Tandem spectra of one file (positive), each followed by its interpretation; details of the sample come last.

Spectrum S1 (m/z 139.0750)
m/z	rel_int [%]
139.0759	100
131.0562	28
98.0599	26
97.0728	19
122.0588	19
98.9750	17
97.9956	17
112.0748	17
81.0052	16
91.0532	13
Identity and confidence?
Best ion formula, uncertain: C8H11O2+. A better scan would help confirm this. RT = 227 s

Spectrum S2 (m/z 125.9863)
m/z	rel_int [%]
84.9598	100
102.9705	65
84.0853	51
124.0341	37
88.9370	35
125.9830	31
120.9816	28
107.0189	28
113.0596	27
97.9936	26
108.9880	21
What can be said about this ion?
Likely inorganic or metal-containing ion. A better scan would help confirm this. Estimated probability 0.77. RT = 302 s

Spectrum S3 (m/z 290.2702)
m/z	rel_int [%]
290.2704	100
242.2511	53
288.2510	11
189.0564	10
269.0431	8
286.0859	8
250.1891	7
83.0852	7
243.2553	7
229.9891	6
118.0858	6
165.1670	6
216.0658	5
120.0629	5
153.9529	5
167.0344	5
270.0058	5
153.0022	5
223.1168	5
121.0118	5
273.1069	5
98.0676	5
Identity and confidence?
Best ion formula, uncertain: C16H36NO3+. A better scan would help confirm this. RT = 326 s

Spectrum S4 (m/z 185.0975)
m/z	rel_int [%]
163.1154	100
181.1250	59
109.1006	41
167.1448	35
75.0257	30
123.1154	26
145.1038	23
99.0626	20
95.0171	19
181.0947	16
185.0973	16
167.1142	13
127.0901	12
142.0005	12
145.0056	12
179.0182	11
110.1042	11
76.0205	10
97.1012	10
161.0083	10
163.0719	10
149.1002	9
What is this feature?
Best ion formula, uncertain: C8H18NaOS+. This ion alone may not settle the call. Much of the strong signal is not assigned to this ion. RT = 251 s

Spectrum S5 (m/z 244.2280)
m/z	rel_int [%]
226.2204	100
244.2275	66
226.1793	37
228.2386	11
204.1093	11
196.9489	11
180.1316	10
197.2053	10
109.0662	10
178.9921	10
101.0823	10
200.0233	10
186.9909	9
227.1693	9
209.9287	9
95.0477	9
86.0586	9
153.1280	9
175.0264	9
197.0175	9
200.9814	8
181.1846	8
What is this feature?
Best ion formula, uncertain: C14H30NO2+. A better scan would help confirm this. RT = 267 s

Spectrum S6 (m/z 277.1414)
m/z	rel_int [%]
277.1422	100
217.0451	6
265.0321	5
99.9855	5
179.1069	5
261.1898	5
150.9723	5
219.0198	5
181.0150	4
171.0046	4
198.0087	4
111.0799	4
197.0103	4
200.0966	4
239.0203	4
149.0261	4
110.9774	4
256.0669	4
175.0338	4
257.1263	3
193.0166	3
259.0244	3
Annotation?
Best ion formula, uncertain: C14H22NaO4+. This ion alone may not settle the call. RT = 299 s

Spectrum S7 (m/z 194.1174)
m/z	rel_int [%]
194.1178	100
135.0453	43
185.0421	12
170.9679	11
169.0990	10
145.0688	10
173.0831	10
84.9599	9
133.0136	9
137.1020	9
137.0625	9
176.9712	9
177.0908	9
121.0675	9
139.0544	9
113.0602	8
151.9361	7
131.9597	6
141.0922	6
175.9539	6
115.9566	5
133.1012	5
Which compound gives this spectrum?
Best ion formula, uncertain: C11H16NO2+. RT = 270 s

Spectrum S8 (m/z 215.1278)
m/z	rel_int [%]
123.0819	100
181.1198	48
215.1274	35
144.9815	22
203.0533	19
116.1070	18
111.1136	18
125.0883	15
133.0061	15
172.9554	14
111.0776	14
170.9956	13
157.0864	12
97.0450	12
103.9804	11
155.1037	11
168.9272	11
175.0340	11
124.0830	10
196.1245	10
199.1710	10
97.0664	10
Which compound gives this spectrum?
Best ion formula, uncertain: C11H19O4+. A better scan would help confirm this. Much of the strong signal is not assigned to this ion. RT = 211 s

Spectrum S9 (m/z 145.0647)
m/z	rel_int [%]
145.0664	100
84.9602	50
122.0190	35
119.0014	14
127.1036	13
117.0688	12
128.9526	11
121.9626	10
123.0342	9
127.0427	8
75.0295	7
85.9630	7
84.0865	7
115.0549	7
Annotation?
Mass differences fit CO to 117.0688, CH2O to 115.0549. Small ions: 115.0549 C9H7+. RT = 247 s

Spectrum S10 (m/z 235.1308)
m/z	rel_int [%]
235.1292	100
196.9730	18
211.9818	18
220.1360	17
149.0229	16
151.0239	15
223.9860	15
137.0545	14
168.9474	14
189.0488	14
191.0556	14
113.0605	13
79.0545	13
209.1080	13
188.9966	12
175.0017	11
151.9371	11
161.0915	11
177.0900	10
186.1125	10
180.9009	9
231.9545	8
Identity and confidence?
Composition C12H20NaO3+; not identified further. This ion alone may not settle the call. Much of the strong signal is not assigned to this ion. RT = 296 s

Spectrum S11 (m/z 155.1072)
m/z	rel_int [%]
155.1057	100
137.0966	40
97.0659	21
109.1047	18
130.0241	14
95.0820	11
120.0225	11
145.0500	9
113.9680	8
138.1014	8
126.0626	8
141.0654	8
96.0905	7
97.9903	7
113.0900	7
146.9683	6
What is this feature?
Best ion formula, uncertain: C9H15O2+. RT = 204 s

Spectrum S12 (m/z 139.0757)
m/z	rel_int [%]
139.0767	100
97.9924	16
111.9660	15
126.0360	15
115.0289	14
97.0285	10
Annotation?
Best ion formula, uncertain: C8H11O2+. A better scan would help confirm this. RT = 205 s

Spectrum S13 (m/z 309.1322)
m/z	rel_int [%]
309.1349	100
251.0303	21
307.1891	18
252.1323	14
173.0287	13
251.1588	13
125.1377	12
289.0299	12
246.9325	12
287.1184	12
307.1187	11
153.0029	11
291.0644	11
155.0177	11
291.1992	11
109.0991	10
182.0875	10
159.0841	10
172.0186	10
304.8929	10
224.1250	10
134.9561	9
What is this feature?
Best ion formula, uncertain: C16H21O6+. A better scan would help confirm this. Much of the strong signal is not assigned to this ion. RT = 272 s

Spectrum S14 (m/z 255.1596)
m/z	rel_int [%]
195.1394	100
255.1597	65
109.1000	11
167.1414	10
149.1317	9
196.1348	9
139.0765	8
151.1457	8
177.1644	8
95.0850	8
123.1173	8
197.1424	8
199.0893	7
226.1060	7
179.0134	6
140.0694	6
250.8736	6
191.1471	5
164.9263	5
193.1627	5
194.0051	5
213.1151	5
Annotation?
Best ion formula, uncertain: C14H23O4+. RT = 298 s

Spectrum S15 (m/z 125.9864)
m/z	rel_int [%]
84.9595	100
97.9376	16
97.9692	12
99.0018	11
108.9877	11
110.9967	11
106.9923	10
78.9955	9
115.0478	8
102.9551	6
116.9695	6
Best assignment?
Likely inorganic or metal-containing ion. Estimated probability 0.65. RT = 262 s

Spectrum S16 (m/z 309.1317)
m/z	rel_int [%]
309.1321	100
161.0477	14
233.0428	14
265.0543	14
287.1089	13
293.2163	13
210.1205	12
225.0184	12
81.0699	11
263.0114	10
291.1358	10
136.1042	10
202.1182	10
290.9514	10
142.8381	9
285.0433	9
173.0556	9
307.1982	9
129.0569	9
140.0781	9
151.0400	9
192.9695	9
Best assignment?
Best ion formula, uncertain: C16H21O6+. The call may need more than this one scan. RT = 310 s

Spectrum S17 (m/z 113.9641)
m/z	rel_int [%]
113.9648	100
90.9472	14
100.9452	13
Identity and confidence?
Reads as iron adduct ion (FeC2H4NO+). Estimated probability 0.96. RT = 303 s

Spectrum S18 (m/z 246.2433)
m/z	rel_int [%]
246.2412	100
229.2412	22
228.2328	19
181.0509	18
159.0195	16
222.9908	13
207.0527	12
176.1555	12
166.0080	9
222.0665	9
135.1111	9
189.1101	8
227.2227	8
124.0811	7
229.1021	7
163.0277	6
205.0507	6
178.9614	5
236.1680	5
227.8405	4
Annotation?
Best ion formula, uncertain: C14H32NO2+. A better scan would help confirm this. RT = 269 s

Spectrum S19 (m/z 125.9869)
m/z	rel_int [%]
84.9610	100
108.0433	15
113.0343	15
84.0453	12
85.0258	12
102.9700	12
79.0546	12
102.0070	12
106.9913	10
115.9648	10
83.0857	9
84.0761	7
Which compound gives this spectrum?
Reads as calcium adduct ion (CaC3H4NO2+). A better scan would help confirm this. Estimated probability 0.64. RT = 232 s

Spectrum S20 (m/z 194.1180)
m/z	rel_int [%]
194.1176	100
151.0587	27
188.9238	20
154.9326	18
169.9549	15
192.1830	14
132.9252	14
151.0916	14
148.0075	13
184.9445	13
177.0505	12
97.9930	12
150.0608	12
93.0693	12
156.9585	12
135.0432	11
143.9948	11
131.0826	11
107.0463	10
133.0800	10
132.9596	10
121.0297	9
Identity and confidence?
Best ion formula, uncertain: C11H16NO2+. Much of the strong signal is not assigned to this ion. RT = 224 s

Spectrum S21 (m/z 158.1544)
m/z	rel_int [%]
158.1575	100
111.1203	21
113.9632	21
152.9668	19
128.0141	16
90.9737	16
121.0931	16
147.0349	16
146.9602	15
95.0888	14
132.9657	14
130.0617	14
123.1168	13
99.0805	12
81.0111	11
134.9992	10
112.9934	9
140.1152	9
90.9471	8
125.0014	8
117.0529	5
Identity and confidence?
Mass differences fit H2O + NH3 to 123.1168, C3H9N to 99.0805. Small ions: 99.0805 C6H11O+. RT = 286 s

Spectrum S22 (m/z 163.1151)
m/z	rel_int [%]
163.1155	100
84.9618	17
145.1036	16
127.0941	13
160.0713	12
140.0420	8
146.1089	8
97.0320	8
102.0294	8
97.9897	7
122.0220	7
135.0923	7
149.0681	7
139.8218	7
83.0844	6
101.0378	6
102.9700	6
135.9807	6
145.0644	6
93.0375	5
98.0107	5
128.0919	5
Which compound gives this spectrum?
Best ion formula, uncertain: C8H19OS+. A better scan would help confirm this. RT = 228 s

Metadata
Mass spectrometer: maXis 4G
Run details: run type: blank
Study: Nobel twin study blood plasma
